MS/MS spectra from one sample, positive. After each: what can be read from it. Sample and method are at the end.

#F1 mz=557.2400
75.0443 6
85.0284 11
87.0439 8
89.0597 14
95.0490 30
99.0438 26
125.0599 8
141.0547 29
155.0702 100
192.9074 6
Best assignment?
Tentative composition C23H41O15+. A better scan would help confirm this. Confidence 0.64. Observed at 4.5 min.

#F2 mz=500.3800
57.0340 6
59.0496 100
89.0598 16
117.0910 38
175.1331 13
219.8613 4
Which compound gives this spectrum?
[M+NH4]+ of C24H50O9, probably PPG (8), CC(O)COC(C)COC(C)COC(C)COC(C)COC(C)COC(C)COC(C)CO. Class: Organooxygen compounds. Confidence 0.71. Observed at 4.5 min.
Candidates for C24H50O9 [M+NH4]+, with the chance of each: 0.71 PPG (8), CC(O)COC(C)COC(C)COC(C)COC(C)COC(C)COC(C)COC(C)CO | 0.06 CC(O)COC(C)COC(C)COC(C)COCC(C)OCC(C)OCC(C)OCC(C)O | 0.23 none of these

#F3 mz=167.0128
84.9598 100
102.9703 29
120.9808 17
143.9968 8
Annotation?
Likely inorganic or metal-containing ion. Confidence 0.80. Observed at 4.5 min.

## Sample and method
Organism or sample type: Homo sapiens
Mass spectrometer: Q Exactive
Preparation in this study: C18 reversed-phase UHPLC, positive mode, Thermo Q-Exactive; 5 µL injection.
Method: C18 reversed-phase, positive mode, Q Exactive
Time: waking
Title: SEED - - part 1 Jan 2018
